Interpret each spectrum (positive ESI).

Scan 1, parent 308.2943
67.0543	156	C5H7+
69.0699	258	C5H9+
81.0698	366	C6H9+
83.0854	252	C6H11+
95.0854	392	C7H11+
97.1011	194	C7H13+
109.1011	270	C8H13+
121.1011	138
123.1166	143	C9H15+
135.1167	120	C10H15+
203.1064	269
273.2574	207	C20H33+
291.2678	387	C20H35O+
308.2941	999	C20H38NO+ (precursor)
-> Tentatively the lipid FA 20:2 amide (C20H37NO, [M+H]+). It comes off at 488 s.

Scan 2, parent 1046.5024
107.0490	127	C7H7O+
132.0442	221	C8H6NO+
135.0802	999	C9H11O+
150.0547	254	C8H8NO2+
158.0598	132	C10H8NO+
161.0958	72	C11H13O+
173.0958	355	C12H13O+
176.0703	137	C10H10NO2+
191.1064	645	C12H15O2+
310.1431	101	C19H20NO3+
325.1791	242	C21H25O3+
457.2364	74	C30H33O4+
594.2838	72	C37H40NO6+
1046.5016	230	C64H72NO12+ (precursor)
-> C64H72NO12+; most likely C64H71NO12 as [M+H]+. No structure assigned. It comes off at 492 s.
Structure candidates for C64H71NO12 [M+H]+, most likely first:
- CC(C)(c1ccc(OCC(O)CNc2ccccc2C(=O)O)cc1)c1ccc(OCC(O)COc2ccc(C(C)(C)c3ccc(OCC(O)COc4ccc(C(C)(C)c5ccc(OCC6CO6)cc5)cc4)cc3)cc2)cc1 (in silico) 20%
- other 80%

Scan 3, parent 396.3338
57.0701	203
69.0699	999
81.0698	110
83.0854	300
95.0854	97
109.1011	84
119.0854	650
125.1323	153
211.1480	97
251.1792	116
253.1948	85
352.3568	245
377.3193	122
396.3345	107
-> Fragments with one fitting formula: 125.1323 C9H17+, 119.0854 C9H11+, 109.1011 C8H13+, 95.0854 C7H11+, 83.0854 C6H11+, 81.0698 C6H9+, 69.0699 C5H9+, 57.0701 C4H9+. It comes off at 489 s.

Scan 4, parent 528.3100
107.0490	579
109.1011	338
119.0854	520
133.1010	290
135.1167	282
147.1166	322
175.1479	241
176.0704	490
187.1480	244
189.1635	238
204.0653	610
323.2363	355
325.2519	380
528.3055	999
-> Ranked ion formulas (unconfirmed): C34H42NO4+ 0.85; C26H46N3O6S+ 0.14. Under C34H42NO4+: assigned ions: 325.2519 C23H33O+, 323.2363 C23H31O+, 204.0653 C11H10NO3+, 189.1635 C14H21+, 187.1480 C14H19+, 176.0704 C10H10NO2+, 175.1479 C13H19+, 147.1166 C11H15+, 135.1167 C10H15+, 133.1010 C10H13+, 119.0854 C9H11+, 109.1011 C8H13+, 107.0490 C7H7O+. It comes off at 495 s.

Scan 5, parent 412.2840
62.0602	78	C2H8NO+
69.0698	102	C5H9+
143.0853	93	C11H11+
170.1172	170	C9H16NO2+
182.1173	713	C10H16NO2+
196.0965	104	C10H14NO3+
213.1634	152	C16H21+
214.1070	999
217.1946	89	C16H25+
225.1634	104	C17H21+
231.1740	93	C16H23O+
384.2892	85	C25H38NO2+
394.2731	266	C26H36NO2+
412.2833	535	C26H38NO3+ (precursor)
-> The ion is C26H38NO3+. It comes off at 496 s.

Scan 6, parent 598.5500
182.1537	58	C11H20NO+
200.1642	962	C11H22NO2+
201.1676	51
256.1774	39
297.1839	60
298.1877	79
382.3671	72	C24H48NO2+
598.5506	999	C35H72N3O4+ (precursor)
-> Tentative composition C35H72N3O4+. It comes off at 492 s.

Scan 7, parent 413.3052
69.0699	210	C5H9+
95.0854	69	C7H11+
97.0647	492	C6H9O+
109.0647	227	C7H9O+
170.1173	84
173.1322	213	C13H17+
182.1174	297
213.1635	72	C16H21+
214.1071	439
215.1106	90
269.1896	287	C19H25O+
394.2728	93
395.2879	104
413.3033	999	C27H41O3+ (precursor)
-> Tentative composition C27H41O3+. It comes off at 489 s.
Structure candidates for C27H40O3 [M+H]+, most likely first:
- spirost-4-en-3-one, CC1CCC2(OC1)OC1CC3C4CCC5=CC(=O)CCC5(C)C4CCC3(C)C1C2C 44%
- other 56%

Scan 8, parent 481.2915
69.0699	11	C5H9+
139.1117	11	C9H15O+
355.2237	263	C21H32NaO3+
356.2271	34
396.2503	23
481.2910	999	C28H42NaO5+ (precursor)
-> C28H42NaO5+; most likely C28H42O5 as [M+Na]+. No structure assigned. Likely class: Prenol lipids. It comes off at 494 s.
Structure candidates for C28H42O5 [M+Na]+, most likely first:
- Chaxine B, CC(C)C(C)C=CC(C)C1CCC2C(=CC(=O)OC3(C)CCC(O)CC3=O)C(=O)CCC21C 30%
- CC(C)C(C)C=CC(C)C1CCC2C(=CC(=O)OC3CCC(C)(O)C(=O)C3)C(=O)CCC21C 5%
- other 65%

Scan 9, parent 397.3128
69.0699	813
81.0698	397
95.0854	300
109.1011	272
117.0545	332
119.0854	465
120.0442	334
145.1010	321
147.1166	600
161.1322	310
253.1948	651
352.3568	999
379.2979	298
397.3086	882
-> Fragments with one fitting formula: 161.1322 C12H17+, 147.1166 C11H15+, 145.1010 C11H13+, 119.0854 C9H11+, 117.0545 C5H9O3+, 109.1011 C8H13+, 95.0854 C7H11+, 81.0698 C6H9+, 69.0699 C5H9+. It comes off at 492 s.

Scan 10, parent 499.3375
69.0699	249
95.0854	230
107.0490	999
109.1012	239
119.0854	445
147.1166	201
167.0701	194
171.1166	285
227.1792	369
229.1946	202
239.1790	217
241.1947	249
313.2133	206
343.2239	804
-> Fragments with one fitting formula: 171.1166 C13H15+, 147.1166 C11H15+, 119.0854 C9H11+, 109.1012 C8H13+, 107.0490 C7H7O+, 95.0854 C7H11+, 69.0699 C5H9+. It comes off at 487 s.

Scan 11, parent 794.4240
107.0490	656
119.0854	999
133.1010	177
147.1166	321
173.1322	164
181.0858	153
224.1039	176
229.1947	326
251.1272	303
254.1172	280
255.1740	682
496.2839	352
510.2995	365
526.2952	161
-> Fragments with one fitting formula: 173.1322 C13H17+, 147.1166 C11H15+, 133.1010 C10H13+, 119.0854 C9H11+, 107.0490 C7H7O+. It comes off at 492 s.

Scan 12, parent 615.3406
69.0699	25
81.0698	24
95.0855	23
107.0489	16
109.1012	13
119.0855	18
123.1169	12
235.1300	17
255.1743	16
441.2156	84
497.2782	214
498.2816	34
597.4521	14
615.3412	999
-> Fragments with one fitting formula: 123.1169 C9H15+, 119.0855 C9H11+, 109.1012 C8H13+, 107.0489 C7H7O+, 95.0855 C7H11+, 81.0698 C6H9+, 69.0699 C5H9+. It comes off at 492 s.

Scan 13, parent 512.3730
69.0699	745	C5H9+
95.0490	587	C6H7O+
95.0854	304	C7H11+
107.0490	999	C7H7O+
119.0854	588	C9H11+
133.1010	371	C10H13+
147.1166	363	C11H15+
159.1165	321	C12H15+
171.1166	422	C13H15+
227.1789	291	C17H23+
281.2255	294	C21H29+
295.2414	281	C22H31+
323.2364	518	C23H31O+
379.3355	284	C28H43+
-> The ion is C32H50NO4+. This scan alone may not settle the call. It comes off at 490 s.

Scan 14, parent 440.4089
57.0701	69	C4H9+
60.0446	999	C2H6NO+
69.0699	215	C5H9+
81.0698	97	C6H9+
83.0854	107	C6H11+
95.0854	107	C7H11+
109.1011	56	C8H13+
184.1694	274	C11H22NO+
186.1850	128	C11H24NO+
280.2631	79	C18H34NO+
282.2787	287	C18H36NO+
298.2734	113	C18H36NO2+
300.2891	369	C18H38NO2+
440.4089	522	C27H54NO3+ (precursor)
-> Tentative composition C27H54NO3+. It comes off at 494 s.

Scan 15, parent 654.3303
57.0701	173	C4H9+
83.0490	88	C5H7O+
147.1166	141	C11H15+
239.0463	78	C11H12O4P+
337.0230	464	C11H15O8P2+
393.0855	295	C15H23O8P2+
469.1166	153	C21H27O8P2+
525.1793	494	C25H35O8P2+
526.1827	80
581.2414	999	C29H43O8P2+
582.2447	194
637.3034	815	C33H51O8P2+
638.3066	184
-> Tentatively CC(C)(C)c1ccc(OP2(=O)OCC3(CO2)COP(=O)(Oc2ccc(C(C)(C)C)cc2C(C)(C)C)OC3)c(C(C)(C)C)c1 (C33H50O8P2, [M+NH4]+). It comes off at 496 s.
Structure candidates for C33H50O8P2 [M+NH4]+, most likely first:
- CC(C)(C)c1ccc(OP2(=O)OCC3(CO2)COP(=O)(Oc2ccc(C(C)(C)C)cc2C(C)(C)C)OC3)c(C(C)(C)C)c1 64%
- other 36%

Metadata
Species: Alternaria
Mass spectrometer: Q Exactive
Study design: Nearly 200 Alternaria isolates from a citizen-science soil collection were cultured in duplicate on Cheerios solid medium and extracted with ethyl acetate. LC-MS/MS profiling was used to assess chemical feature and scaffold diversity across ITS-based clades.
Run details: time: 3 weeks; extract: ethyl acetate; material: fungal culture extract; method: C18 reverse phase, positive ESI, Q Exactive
Data set: Chemical and Genetic Fungal Diversity
Accession: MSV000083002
